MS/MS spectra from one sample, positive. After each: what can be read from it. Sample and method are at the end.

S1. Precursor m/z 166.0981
strong (>30%): 124.0866 [C6H10N3+ loss of C2H2O] 166.0963 [precursor]
medium (5-30%): 80.9465 107.0467 107.0652 109.0656 [C7H9O+ loss of CH3N3] 109.0801 125.0842 139.1276 148.0862 [C8H10N3+ loss of H2O] 149.0846
Result: C8H12N3O+; most likely C8H11N3O as [M+H]+. No structure assigned. This scan alone may not settle the call. tR 9.6 min.
Chance of each structure for C8H11N3O [M+H]+: N-(2,5-dimethylpyrimidin-4-yl)acetamide, CC(=O)Nc1nc(C)ncc1C (in silico), p=0.06; N-(4,6-dimethylpyrimidin-2-yl)acetamide, CC(=O)Nc1nc(C)cc(C)n1, p=0.04; something else, p=0.90

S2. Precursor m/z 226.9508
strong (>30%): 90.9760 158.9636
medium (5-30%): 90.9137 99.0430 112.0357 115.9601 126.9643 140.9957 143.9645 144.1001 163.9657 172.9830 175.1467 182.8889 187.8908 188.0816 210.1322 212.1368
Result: Likely salt cluster ion: C3H3O6Na4+. This scan alone may not settle the call. tR 9.6 min.

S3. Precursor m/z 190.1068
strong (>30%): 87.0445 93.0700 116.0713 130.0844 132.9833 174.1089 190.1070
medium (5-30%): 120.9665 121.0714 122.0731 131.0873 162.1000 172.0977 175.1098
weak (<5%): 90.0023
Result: Best ion formula, uncertain: C8H16NO4+. This scan alone may not settle the call. tR 9.6 min.

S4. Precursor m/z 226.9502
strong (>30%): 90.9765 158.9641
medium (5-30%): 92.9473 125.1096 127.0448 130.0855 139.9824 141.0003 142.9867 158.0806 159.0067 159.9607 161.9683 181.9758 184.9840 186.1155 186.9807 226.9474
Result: Reads as inorganic or metal-containing ion. This scan alone may not settle the call. tR 9.7 min.

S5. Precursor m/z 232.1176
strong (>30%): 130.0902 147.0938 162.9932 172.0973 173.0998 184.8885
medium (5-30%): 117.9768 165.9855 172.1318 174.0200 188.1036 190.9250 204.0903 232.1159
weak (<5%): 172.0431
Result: Best ion formula, uncertain: C10H18NO5+. This scan alone may not settle the call. Much of the strong signal is not assigned to this ion. tR 9.7 min.

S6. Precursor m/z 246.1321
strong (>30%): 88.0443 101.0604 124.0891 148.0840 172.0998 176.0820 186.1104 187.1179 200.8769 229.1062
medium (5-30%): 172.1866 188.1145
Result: Best ion formula, uncertain: C11H20NO5+. Another ion of the same compound would help confirm this. tR 9.8 min.

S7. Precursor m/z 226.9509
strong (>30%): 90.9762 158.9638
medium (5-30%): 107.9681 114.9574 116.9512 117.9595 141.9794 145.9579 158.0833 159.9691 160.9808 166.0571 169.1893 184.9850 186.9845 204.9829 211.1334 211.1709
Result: Reads as inorganic or metal-containing ion. This scan alone may not settle the call. tR 9.8 min.

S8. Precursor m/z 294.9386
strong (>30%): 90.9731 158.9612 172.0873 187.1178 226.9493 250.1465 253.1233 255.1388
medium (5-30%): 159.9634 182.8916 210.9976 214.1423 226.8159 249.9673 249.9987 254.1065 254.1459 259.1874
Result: Reads as inorganic or metal-containing ion. This scan alone may not settle the call. tR 9.8 min.

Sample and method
Organism or sample type: Homo sapiens
Mass spectrometer: maXis
Study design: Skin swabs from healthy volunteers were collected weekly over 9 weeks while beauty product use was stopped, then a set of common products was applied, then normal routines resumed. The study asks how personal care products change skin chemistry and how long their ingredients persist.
Clinical group: healthy
Treatment: personal products before study
Time: week 0
Material: skin swab, Face
Method: C18 positive ESI, maXis Q-TOF
Data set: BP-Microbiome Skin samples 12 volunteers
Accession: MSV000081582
